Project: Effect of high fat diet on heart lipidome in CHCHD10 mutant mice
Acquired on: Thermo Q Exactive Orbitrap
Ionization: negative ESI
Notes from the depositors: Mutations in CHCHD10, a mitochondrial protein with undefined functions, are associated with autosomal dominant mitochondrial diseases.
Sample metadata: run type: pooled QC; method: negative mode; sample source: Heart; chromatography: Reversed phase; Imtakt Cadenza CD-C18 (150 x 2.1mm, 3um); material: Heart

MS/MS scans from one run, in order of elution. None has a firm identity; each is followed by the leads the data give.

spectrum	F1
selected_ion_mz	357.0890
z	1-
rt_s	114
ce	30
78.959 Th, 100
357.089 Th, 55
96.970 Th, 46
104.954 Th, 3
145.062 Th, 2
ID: [M-H]- of C11H23N2O7PS, probably Phosphopantetheine, CC(C)(COP(=O)(O)O)C(O)C(=O)NCCC(=O)NCCS. Class: Organic phosphoric acids and derivatives. (p = 0.78).
Possible structures for C11H23N2O7PS [M-H]- (probability): 78% Phosphopantetheine, CC(C)(COP(=O)(O)O)C(O)C(=O)NCCC(=O)NCCS; 22% not listed
Peak formulas, by exact mass: 357.089 C11H22N2O7PS- (precursor); 96.970 H2O4P- dihydrogen phosphate; 78.959 O3P- metaphosphate

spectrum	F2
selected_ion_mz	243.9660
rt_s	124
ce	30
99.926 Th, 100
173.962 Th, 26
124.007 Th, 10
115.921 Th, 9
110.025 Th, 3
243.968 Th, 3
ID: Reads as inorganic or metal-containing ion. (p = 0.80)

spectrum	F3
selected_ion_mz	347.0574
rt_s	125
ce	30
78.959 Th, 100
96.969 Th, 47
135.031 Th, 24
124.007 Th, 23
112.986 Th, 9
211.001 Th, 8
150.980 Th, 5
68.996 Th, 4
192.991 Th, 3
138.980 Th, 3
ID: Reads as inorganic or metal-containing ion. (p = 0.80) The spectrum may be mixed.

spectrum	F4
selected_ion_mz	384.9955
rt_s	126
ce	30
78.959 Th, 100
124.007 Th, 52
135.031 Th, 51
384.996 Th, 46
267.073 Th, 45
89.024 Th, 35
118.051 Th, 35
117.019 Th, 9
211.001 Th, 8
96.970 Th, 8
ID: Tentative formulas, best first: C8H11N4O10P2-, score 0.84. The first would be C8H12N4O10P2 as [M-H]-. Under C8H11N4O10P2-: fragment formulas: 211.001 C5H8O7P-, 118.051 C4H8NO3-, 117.019 C4H5O4-, 96.970 H2O4P-, 89.024 C3H5O3-, 78.959 O3P-. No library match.

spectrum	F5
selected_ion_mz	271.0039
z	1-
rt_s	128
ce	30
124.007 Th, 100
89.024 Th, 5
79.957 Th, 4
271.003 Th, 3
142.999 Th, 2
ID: Tentative composition C4H12N2NaO6S2-. This ion alone may not settle the call. (p = 0.87).
Peak formulas, by exact mass: 271.003 C4H12N2NaO6S2- (precursor); 124.007 C2H6NO3S-; 89.024 C3H5O3-

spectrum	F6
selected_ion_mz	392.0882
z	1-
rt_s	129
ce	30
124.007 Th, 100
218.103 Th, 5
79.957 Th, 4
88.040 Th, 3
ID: No formula scored well. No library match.

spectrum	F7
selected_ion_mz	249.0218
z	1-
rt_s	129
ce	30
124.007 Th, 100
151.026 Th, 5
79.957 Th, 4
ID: Tentative composition C4H13N2O6S2-. This scan alone may not settle the call. (p = 0.87).
Peak formulas, by exact mass: 124.007 C2H6NO3S-

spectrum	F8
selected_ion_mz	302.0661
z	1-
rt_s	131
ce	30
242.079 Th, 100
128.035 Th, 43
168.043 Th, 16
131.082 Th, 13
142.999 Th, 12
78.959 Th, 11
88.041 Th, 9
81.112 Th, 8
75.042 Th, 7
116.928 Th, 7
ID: Tentative composition C10H13ClN5O4-. This ion alone may not settle the call.

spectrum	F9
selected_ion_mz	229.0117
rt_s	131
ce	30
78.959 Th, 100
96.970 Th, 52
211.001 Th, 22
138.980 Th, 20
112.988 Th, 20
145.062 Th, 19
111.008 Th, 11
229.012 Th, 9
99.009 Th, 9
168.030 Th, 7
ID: [M-H]- of C5H11O8P; best candidate, uncertain: Ribose-5-phosphate, O=CC(O)C(O)C(O)COP(=O)(O)O. (p = 0.54) The spectrum may be mixed.
Possible structures for C5H11O8P [M-H]- (probability): 54% Ribose-5-phosphate, O=CC(O)C(O)C(O)COP(=O)(O)O; 8% Ribose 5-phosphate, O=P(O)(O)OCC1OC(O)C(O)C1O; 38% not listed
Peak formulas, by exact mass: 229.012 C5H10O8P- (precursor); 211.001 C5H8O7P- loss of H2O; 138.980 C2H4O5P- loss of C3H6O3; 112.988 C4HO4-; 111.008 C5H3O3-; 99.009 C4H3O3-; 96.970 H2O4P-; 78.959 O3P-

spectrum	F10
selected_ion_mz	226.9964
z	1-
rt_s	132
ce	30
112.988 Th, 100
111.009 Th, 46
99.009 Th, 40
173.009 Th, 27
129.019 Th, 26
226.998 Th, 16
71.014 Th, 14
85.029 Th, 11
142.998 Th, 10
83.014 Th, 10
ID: Likely formula C6H9ClO7 ([M-H]-, ion C6H8ClO7-). (p = 0.80).
Possible structures (probability): 8% O=C1OC(C(O)CO)C2(O)OC12O as [M+Cl]-; 7% 5-[(1S)-1,2-dihydroxyethyl]-4-hydroperoxyoxolane-2,3-dione, O=C1OC(C(O)CO)C(OO)C1=O as [M+Cl]-; 6% 5-[(1S)-1,2-dihydroxyethyl]-3,3-dihydroxyoxolane-2,4-dione, O=C1OC(C(O)CO)C(=O)C1(O)O as [M+Cl]-; 4% O=C(O)C(O)C(O)C(Cl)C(O)C(=O)O as [M-H]- (in silico); 75% not listed
Peak formulas, by exact mass: 226.998 C6H8ClO7- (precursor); 173.009 C6H5O6- loss of H3ClO; 142.998 C5H3O5- loss of CH5ClO2; 129.019 C5H5O4- loss of CH3ClO3; 112.988 C4HO4-; 111.009 C5H3O3-; 99.009 C4H3O3-; 85.029 C4H5O2-; 83.014 C4H3O2-; 71.014 C3H3O2-

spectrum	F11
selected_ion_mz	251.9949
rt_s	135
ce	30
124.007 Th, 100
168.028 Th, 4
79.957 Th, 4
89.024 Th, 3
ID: Tentative formulas, best first: C5H8N3O5P2-, score 0.14. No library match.

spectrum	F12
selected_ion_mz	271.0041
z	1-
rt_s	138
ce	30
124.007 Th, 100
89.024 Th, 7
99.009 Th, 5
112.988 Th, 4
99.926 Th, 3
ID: Tentative composition C4H12N2NaO6S2-. This ion alone may not settle the call. (p = 0.87).
Peak formulas, by exact mass: 124.007 C2H6NO3S-; 112.988 C4HO4-; 99.009 C4H3O3-; 89.024 C3H5O3-

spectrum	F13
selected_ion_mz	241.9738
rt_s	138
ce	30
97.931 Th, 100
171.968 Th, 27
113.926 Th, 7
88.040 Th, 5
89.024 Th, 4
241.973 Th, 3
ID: Reads as inorganic or metal-containing ion. (p = 0.80)

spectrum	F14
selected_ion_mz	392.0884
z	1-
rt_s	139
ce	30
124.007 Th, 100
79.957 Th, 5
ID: No formula scored well. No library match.

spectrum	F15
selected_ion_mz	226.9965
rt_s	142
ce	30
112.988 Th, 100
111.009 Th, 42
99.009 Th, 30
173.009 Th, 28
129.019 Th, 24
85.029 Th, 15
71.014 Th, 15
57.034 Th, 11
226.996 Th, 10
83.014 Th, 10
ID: Likely formula C6H9ClO7 ([M-H]-, ion C6H8ClO7-). (p = 0.79).
Possible structures (probability): 8% O=C1OC(C(O)CO)C2(O)OC12O as [M+Cl]-; 7% 5-[(1S)-1,2-dihydroxyethyl]-4-hydroperoxyoxolane-2,3-dione, O=C1OC(C(O)CO)C(OO)C1=O as [M+Cl]-; 6% 5-[(1S)-1,2-dihydroxyethyl]-3,3-dihydroxyoxolane-2,4-dione, O=C1OC(C(O)CO)C(=O)C1(O)O as [M+Cl]-; 4% O=C(O)C(O)C(O)C(Cl)C(O)C(=O)O as [M-H]- (in silico); 75% not listed
Peak formulas, by exact mass: 226.996 C6H8ClO7- (precursor); 173.009 C6H5O6- loss of H3ClO; 129.019 C5H5O4- loss of CH3ClO3; 112.988 C4HO4-; 111.009 C5H3O3-; 99.009 C4H3O3-; 85.029 C4H5O2-; 83.014 C4H3O2-; 71.014 C3H3O2-; 57.034 C3H5O-
